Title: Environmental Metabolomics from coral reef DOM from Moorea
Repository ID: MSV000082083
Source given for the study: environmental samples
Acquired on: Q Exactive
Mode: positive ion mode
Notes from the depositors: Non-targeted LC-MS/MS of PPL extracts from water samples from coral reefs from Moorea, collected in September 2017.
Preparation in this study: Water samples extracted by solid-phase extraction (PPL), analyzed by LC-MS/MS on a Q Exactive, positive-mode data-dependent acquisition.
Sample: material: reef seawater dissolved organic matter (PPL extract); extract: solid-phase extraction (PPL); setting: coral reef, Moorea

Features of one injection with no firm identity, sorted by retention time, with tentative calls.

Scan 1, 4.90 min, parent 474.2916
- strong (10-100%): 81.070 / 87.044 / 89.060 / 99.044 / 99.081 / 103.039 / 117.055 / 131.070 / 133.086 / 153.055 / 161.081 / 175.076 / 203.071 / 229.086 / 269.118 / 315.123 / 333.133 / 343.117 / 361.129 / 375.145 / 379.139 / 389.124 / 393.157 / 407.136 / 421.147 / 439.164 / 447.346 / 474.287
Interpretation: Ion C20H44NO11+, likely [M+NH4]+ of C20H40O11; structure open. This scan alone may not settle the call.
Structure candidates for C20H40O11 [M+NH4]+, most likely first: COC(=O)CCOCCOCCOCCOCCOCCOCCOCCOCCO 0.40 | not listed 0.60
Peak formulas, by exact mass: 81.070 C6H9+ | 87.044 C4H7O2+ | 89.060 C4H9O2+ | 99.044 C5H7O2+ | 99.081 C6H11O+ | 103.039 C4H7O3+ | 117.055 C5H9O3+ | 131.070 C6H11O3+ | 133.086 C6H13O3+ | 153.055 C8H9O3+ | 161.081 C7H13O4+ | 175.076 C11H11O2+ | 203.071 C12H11O3+ | 229.086 C14H13O3+ | 474.287 C20H44NO11+ (precursor)

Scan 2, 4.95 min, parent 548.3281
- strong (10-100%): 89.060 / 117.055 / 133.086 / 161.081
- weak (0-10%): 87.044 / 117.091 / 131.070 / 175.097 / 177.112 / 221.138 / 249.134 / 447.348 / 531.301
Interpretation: [M+NH4]+ of C23H46O13, probably COC(=O)COCCOCCOCCOCCOCCOCCOCCOCCOCCOCCO.
Structure candidates for C23H46O13 [M+NH4]+, most likely first: COC(=O)COCCOCCOCCOCCOCCOCCOCCOCCOCCOCCO 0.73 | O=C(O)CCOCCOCCOCCOCCOCCOCCOCCOCCOCCOCCO 0.04 | not listed 0.23
Peak formulas, by exact mass: 87.044 C4H7O2+ | 89.060 C4H9O2+ | 117.055 C5H9O3+ | 133.086 C6H13O3+ | 161.081 C7H13O4+ | 177.112 C8H17O4+

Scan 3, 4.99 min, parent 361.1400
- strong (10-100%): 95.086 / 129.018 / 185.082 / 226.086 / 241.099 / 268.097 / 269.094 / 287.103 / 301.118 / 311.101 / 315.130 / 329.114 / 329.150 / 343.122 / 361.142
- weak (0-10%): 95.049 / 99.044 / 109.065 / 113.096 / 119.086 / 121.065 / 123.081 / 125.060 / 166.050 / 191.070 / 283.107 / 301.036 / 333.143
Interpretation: Tentative composition C18H21N2O6+.
Peak formulas, by exact mass: 95.049 C6H7O+ | 95.086 C7H11+ | 99.044 C5H7O2+ | 109.065 C7H9O+ | 113.096 C7H13O+ | 119.086 C9H11+ | 121.065 C8H9O+ | 123.081 C8H11O+ | 125.060 C7H9O2+ | 129.018 C5H5O4+ | 166.050 C8H8NO3+ | 185.082 C9H13O4+ | 191.070 C11H11O3+ | 226.086 C14H12NO2+ | 268.097 C16H14NO3+ (loss of C2H7NO3) | 287.103 C15H15N2O4+ (loss of C3H6O2) | 301.118 C16H17N2O4+ (loss of C2H4O2) | 329.114 C17H17N2O5+ (loss of CH4O) | 361.142 C18H21N2O6+ (precursor)

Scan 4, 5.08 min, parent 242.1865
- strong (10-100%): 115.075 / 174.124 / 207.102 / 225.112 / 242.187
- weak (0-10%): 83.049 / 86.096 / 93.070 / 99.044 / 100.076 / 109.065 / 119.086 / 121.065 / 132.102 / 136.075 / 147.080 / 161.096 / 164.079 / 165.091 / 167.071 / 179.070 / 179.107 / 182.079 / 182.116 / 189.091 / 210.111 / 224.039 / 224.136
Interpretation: Neutral losses: C5H8 to 174.124. Fragments with one fitting formula: 174.124 C7H16N3O2+, 132.102 C6H14NO2+, 119.086 C9H11+, 115.075 C6H11O2+. No confident formula. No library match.

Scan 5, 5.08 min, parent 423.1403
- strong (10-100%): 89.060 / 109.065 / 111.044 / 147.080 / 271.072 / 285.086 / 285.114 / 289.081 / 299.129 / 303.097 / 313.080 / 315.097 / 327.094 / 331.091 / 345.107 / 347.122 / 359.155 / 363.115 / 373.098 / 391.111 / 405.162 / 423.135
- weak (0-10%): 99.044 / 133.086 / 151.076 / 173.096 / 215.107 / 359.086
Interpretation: Ion C19H23N2O9+, likely [M+H]+ of C19H22N2O9; structure open.

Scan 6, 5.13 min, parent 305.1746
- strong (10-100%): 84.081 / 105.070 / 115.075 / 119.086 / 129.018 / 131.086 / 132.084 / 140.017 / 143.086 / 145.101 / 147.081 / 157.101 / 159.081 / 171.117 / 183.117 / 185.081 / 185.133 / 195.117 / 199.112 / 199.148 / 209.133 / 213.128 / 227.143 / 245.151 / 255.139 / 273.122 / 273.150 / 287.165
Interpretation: Neutral losses: H2O to 287.165. Fragments with one fitting formula: 171.117 C13H15+, 157.101 C12H13+, 143.086 C11H11+, 129.018 C5H5O4+, 119.086 C9H11+, 115.075 C6H11O2+, 105.070 C8H9+, 84.081 C5H10N+. Possible markers: 84.081 (lysine or pipecolate immonium). No confident formula. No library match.

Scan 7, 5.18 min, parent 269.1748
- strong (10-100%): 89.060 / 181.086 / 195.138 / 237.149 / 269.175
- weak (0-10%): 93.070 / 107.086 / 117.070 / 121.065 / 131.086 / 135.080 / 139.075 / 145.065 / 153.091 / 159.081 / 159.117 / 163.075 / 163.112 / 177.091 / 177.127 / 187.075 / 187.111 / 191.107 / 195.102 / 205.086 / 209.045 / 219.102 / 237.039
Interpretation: Ion C15H25O4+, likely [M+H]+ of C15H24O4; structure open.
Peak formulas, by exact mass: 135.080 C9H11O+ | 139.075 C8H11O2+ | 153.091 C9H13O2+ | 159.117 C12H15+ | 177.127 C12H17O+ (loss of C3H8O3) | 181.086 C10H13O3+ (loss of C5H12O) | 195.138 C12H19O2+ (loss of C3H6O2) | 237.149 C14H21O3+ (loss of CH4O) | 269.175 C15H25O4+ (precursor)

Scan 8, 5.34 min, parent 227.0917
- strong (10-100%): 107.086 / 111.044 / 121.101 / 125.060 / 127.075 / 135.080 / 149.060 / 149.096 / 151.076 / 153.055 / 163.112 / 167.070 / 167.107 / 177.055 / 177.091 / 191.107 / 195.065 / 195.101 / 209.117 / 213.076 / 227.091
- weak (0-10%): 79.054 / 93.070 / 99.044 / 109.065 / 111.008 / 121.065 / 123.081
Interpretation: Ion C11H15O5+, likely [M+H]+ of C11H14O5; structure open.
Peak formulas, by exact mass: 79.054 C6H7+ | 93.070 C7H9+ | 99.044 C5H7O2+ | 107.086 C8H11+ | 109.065 C7H9O+ | 111.008 C5H3O3+ | 111.044 C6H7O2+ | 121.065 C8H9O+ | 121.101 C9H13+ | 123.081 C8H11O+ | 125.060 C7H9O2+ | 127.075 C7H11O2+ | 135.080 C9H11O+ (loss of C2H4O4) | 149.060 C9H9O2+ (loss of C2H6O3) | 149.096 C10H13O+ (loss of CH2O4) | 151.076 C9H11O2+ (loss of C2H4O3) | 153.055 C8H9O3+ (loss of C3H6O2) | 167.070 C9H11O3+ (loss of C2H4O2) | 177.055 C10H9O3+ (loss of CH6O2) | 195.065 C10H11O4+ (loss of CH4O) | 213.076 C10H13O5+ (loss of CH2) | 227.091 C11H15O5+ (precursor)
